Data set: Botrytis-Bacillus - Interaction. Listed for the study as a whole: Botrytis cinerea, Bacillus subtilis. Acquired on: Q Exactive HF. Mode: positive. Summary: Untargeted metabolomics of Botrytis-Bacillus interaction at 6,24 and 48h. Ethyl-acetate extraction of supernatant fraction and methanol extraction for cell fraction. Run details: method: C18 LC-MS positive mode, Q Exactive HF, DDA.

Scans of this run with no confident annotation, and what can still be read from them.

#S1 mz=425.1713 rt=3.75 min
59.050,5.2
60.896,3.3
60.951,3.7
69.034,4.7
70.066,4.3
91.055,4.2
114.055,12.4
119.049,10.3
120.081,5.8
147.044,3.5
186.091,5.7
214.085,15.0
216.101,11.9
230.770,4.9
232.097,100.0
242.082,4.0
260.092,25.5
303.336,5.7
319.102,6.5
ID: C23H25N2O6+; most likely C23H24N2O6 as [M+H]+. No structure assigned. Class: Carboxylic acids and derivatives.
Peak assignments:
- 59.050: C3H7O+
- 69.034: C4H5O+
- 70.066: C4H8N+
- 91.055: C7H7+
- 114.055: C5H8NO2+
- 119.049: C8H7O+
- 120.081: C8H10N+
- 186.091: C12H12NO+
- 232.097: C13H14NO3+
- 242.082: C14H12NO3+
- 260.092: C14H14NO4+

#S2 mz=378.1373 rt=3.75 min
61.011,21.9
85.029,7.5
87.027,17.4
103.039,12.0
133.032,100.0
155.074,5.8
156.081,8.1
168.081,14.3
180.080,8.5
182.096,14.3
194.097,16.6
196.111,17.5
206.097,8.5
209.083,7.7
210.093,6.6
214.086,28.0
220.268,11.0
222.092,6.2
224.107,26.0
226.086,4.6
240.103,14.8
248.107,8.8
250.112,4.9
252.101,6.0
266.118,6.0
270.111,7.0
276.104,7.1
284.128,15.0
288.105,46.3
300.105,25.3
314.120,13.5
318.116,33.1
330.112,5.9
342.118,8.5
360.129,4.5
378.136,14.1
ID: C19H24NO5S+; most likely C19H23NO5S as [M+H]+. No structure assigned.
Peak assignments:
- 61.011: C2H5S+
- 85.029: C4H5O2+
- 87.027: C4H7S+
- 103.039: C4H7O3+
- 133.032: C5H9O2S+
- 156.081: C11H10N+
- 168.081: C12H10N+
- 180.080: C13H10N+
- 182.096: C13H12N+
- 194.097: C14H12N+
- 206.097: C15H12N+
- 214.086: C13H12NO2+
- 222.092: C15H12NO+
- 224.107: C15H14NO+
- 226.086: C14H12NO2+
- 240.103: C15H14NO2+
- 248.107: C17H14NO+
- 266.118: C17H16NO2+
- 284.128: C17H18NO3+
- 300.105: C17H18NO2S+
- 314.120: C15H22O5S+•
- 342.118: C19H20NO3S+
- 378.136: precursor

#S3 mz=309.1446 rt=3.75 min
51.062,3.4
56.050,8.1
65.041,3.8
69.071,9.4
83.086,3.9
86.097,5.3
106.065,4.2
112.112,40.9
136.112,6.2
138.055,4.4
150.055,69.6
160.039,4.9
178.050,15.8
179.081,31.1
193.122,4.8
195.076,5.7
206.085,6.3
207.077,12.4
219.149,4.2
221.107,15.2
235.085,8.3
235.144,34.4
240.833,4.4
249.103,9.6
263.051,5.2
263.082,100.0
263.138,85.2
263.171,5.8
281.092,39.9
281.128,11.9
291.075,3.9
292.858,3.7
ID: C15H21N2O5+; most likely C15H20N2O5 as [M+H]+. No structure assigned.

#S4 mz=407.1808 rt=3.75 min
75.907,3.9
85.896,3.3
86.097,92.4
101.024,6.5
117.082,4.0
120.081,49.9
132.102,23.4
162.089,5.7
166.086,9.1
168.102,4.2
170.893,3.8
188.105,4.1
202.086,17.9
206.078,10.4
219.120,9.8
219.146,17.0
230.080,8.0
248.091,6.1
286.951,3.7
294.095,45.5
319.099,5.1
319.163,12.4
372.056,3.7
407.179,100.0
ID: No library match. Formula: undetermined. By mass alone: 132.102 C6H14NO2+, 120.081 C8H10N+, 101.024 C4H5O3+, 86.097 C5H12N+. Commonly read as 120.081 (phenylalanine immonium), 86.097 (leucine or isoleucine immonium), though other structures fit.

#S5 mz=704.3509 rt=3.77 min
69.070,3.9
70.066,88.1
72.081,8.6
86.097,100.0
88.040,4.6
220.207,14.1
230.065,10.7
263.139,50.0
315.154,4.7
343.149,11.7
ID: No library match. Formula: undetermined. By mass alone: 86.097 C5H12N+, 72.081 C4H10N+, 70.066 C4H8N+. Commonly read as 86.097 (leucine or isoleucine immonium), 70.066 (proline immonium), though other structures fit.

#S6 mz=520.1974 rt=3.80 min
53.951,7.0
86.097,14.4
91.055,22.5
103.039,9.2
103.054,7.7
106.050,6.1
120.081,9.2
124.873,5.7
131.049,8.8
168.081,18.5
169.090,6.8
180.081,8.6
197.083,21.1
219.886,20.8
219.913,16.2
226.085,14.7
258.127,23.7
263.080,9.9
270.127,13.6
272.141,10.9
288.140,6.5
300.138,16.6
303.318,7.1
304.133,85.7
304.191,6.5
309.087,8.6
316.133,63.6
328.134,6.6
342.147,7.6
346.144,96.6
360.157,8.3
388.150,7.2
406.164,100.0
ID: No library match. Formula: undetermined. By mass alone: 120.081 C8H10N+, 106.050 C3H8NO3+, 103.054 C8H7+, 103.039 C4H7O3+, 91.055 C7H7+, 86.097 C5H12N+. Commonly read as 91.055 (benzyl or tropylium), though other structures fit.

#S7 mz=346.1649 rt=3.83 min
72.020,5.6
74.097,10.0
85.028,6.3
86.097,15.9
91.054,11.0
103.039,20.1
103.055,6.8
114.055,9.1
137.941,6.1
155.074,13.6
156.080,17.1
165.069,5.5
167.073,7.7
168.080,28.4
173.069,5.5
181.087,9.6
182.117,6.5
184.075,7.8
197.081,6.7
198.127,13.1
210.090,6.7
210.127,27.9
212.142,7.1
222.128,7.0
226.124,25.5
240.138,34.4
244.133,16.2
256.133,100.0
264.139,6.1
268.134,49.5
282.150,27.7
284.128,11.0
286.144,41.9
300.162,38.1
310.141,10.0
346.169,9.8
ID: C19H24NO5+; most likely C19H23NO5 as [M+H]+. No structure assigned.
Peak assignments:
- 74.097: C4H12N+
- 85.028: C4H5O2+
- 86.097: C5H12N+
- 91.054: C7H7+
- 103.039: C4H7O3+
- 103.055: C8H7+
- 114.055: C5H8NO2+
- 155.074: C11H9N+•
- 168.080: C12H10N+
- 181.087: C10H13O3+
- 182.117: C10H16NO2+
- 184.075: C12H10NO+
- 197.081: C10H13O4+
- 198.127: C14H16N+
- 222.128: C16H16N+
- 226.124: C15H16NO+
- 240.138: C16H18NO+
- 256.133: C16H18NO2+
- 264.139: C18H18NO+
- 268.134: C17H18NO2+
- 282.150: C18H20NO2+
- 284.128: C17H18NO3+
- 286.144: C17H20NO3+
- 346.169: precursor

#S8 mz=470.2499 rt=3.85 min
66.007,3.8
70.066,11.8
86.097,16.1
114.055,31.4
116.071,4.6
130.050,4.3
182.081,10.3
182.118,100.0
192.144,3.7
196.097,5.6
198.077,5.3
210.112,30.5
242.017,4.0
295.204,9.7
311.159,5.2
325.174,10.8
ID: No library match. Formula: undetermined. By mass alone: 114.055 C5H8NO2+, 86.097 C5H12N+, 70.066 C4H8N+. Commonly read as 86.097 (leucine or isoleucine immonium), though other structures fit.

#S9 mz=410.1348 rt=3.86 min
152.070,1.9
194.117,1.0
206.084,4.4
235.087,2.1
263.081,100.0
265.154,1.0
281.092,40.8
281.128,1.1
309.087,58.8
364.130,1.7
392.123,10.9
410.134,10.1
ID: C21H20N3O6+; most likely C21H19N3O6 as [M+H]+. No structure assigned.

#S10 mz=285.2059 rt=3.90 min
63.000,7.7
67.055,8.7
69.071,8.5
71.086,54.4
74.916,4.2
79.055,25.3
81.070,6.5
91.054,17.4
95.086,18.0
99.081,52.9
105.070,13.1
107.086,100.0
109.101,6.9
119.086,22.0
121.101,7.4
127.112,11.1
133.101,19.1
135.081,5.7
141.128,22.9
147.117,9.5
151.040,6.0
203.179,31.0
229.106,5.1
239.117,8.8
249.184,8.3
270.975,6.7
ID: C16H29O4+; most likely C16H28O4 as [M+H]+. No structure assigned.
Peak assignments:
- 67.055: C5H7+
- 69.071: C5H9+
- 71.086: C5H11+
- 79.055: C6H7+
- 81.070: C6H9+
- 91.054: C7H7+
- 95.086: C7H11+
- 99.081: C6H11O+
- 105.070: C8H9+
- 107.086: C8H11+
- 109.101: C8H13+
- 119.086: C9H11+
- 121.101: C9H13+
- 127.112: C8H15O+
- 133.101: C10H13+
- 135.081: C9H11O+
- 141.128: C9H17O+
- 147.117: C11H15+
- 203.179: C15H23+

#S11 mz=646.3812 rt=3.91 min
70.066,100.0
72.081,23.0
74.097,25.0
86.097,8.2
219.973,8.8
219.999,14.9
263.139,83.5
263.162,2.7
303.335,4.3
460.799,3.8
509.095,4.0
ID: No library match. Formula: undetermined. By mass alone: 86.097 C5H12N+, 74.097 C4H12N+, 72.081 C4H10N+, 70.066 C4H8N+. Commonly read as 70.066 (proline immonium), though other structures fit.

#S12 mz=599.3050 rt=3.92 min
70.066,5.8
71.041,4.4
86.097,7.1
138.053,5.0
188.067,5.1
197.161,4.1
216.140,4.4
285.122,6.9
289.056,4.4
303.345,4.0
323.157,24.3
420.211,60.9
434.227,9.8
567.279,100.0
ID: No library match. Formula: undetermined. By mass alone: 86.097 C5H12N+, 70.066 C4H8N+.

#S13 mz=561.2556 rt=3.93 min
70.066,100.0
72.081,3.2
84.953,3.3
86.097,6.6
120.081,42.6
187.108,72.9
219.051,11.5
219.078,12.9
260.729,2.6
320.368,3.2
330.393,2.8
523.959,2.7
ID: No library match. Candidate ion formulas, none certain: C27H37N4O9+ (score 0.12, explains 81%). By mass alone: 120.081 C8H10N+, 86.097 C5H12N+, 70.066 C4H8N+. Commonly read as 120.081 (phenylalanine immonium), 70.066 (proline immonium), though other structures fit.

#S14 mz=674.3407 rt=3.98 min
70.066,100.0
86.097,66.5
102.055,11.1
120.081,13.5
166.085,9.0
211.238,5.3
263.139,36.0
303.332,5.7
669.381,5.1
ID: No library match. Formula: undetermined. By mass alone: 120.081 C8H10N+, 102.055 C4H8NO2+, 86.097 C5H12N+, 70.066 C4H8N+. Commonly read as 86.097 (leucine or isoleucine immonium), 70.066 (proline immonium), though other structures fit.

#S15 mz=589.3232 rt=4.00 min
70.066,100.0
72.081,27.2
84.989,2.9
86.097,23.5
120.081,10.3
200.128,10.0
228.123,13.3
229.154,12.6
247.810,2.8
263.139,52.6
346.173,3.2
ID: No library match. Formula: undetermined. By mass alone: 120.081 C8H10N+, 86.097 C5H12N+, 72.081 C4H10N+, 70.066 C4H8N+. Commonly read as 86.097 (leucine or isoleucine immonium), 70.066 (proline immonium), though other structures fit.

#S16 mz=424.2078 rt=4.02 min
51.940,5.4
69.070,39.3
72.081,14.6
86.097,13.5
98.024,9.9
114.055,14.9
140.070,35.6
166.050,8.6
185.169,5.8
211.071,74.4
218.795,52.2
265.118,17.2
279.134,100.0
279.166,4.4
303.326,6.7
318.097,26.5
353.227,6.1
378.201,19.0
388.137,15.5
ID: C20H30N3O7+; most likely C20H29N3O7 as [M+H]+. No structure assigned. Class: Carboxylic acids and derivatives.
Peak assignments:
- 69.070: C5H9+
- 72.081: C4H10N+
- 86.097: C5H12N+
- 98.024: C4H4NO2+
- 114.055: C5H8NO2+
- 140.070: C7H10NO2+
- 166.050: C8H8NO3+
- 211.071: C9H11N2O4+
- 265.118: C13H17N2O4+
- 279.134: C14H19N2O4+
